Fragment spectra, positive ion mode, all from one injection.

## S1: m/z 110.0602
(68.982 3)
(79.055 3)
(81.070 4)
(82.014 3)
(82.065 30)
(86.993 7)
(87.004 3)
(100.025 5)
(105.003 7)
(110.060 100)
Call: The ion is C6H8NO+. RT 86 s.

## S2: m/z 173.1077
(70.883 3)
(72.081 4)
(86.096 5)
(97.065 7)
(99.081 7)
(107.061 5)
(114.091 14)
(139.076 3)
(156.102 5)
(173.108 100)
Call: Ion formula probably C11H13N2+. This scan alone may not settle the call. RT 86 s.

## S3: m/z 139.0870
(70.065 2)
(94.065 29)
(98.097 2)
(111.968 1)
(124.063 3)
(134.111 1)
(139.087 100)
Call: Ion formula probably C7H11N2O+. (p = 0.80). RT 87 s.
Peaks: 70.065 = C4H8N+ | 94.065 = C6H8N+ | 124.063 = C6H8N2O+• | 139.087 = C7H11N2O+ precursor

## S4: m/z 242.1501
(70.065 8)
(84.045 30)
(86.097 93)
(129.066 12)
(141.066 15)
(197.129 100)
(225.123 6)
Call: [M+H]+ of C11H19N3O3; a weak lead is CC(C)CC1NC(=O)C(CCC(N)=O)NC1=O or something close to it. Likely class: Carboxylic acids and derivatives. (p = 0.51). RT 87 s.
Peaks: 70.065 = C4H8N+ | 84.045 = C4H6NO+ | 86.097 = C5H12N+ | 129.066 = C5H9N2O2+ | 141.066 = C6H9N2O2+ | 197.129 = C10H17N2O2+ | 225.123 = C11H17N2O3+
Chance of each structure for C11H19N3O3 [M+H]+: CC(C)CC1NC(=O)C(CCC(N)=O)NC1=O (51%) | CC(C)CC(NC(=O)C1CCC(=O)N1)C(N)=O (14%) | something else (35%)

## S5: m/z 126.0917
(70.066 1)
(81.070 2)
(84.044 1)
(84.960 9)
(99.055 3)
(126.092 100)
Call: Ion formula probably C7H12NO+. RT 87 s.

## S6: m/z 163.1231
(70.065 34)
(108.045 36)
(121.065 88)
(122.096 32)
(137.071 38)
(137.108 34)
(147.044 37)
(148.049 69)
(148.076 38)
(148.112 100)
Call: Ion formula probably C10H15N2+. This scan alone may not settle the call. Some main peaks are unassigned, so the spectrum may be mixed. RT 87 s.

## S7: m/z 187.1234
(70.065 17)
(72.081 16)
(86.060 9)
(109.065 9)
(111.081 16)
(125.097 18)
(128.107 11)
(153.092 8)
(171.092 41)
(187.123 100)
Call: Ion formula probably C12H15N2+. The call may need more than this one scan. (p = 0.64). RT 88 s.
Peaks: 70.065 = C4H8N+ | 72.081 = C4H10N+ | 171.092 = C11H11N2+ | 187.123 = C12H15N2+ precursor

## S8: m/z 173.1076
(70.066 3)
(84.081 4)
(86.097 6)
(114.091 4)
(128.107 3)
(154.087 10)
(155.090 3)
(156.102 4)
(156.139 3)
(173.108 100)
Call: Ion formula probably C11H13N2+. This scan alone may not settle the call. RT 88 s.

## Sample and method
Species: Homo sapiens
MS platform: Q Exactive
Sample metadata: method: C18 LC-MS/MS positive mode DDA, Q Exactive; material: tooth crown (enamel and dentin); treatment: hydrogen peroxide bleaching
Data set: phase 3 300 human teeth samples
Tags: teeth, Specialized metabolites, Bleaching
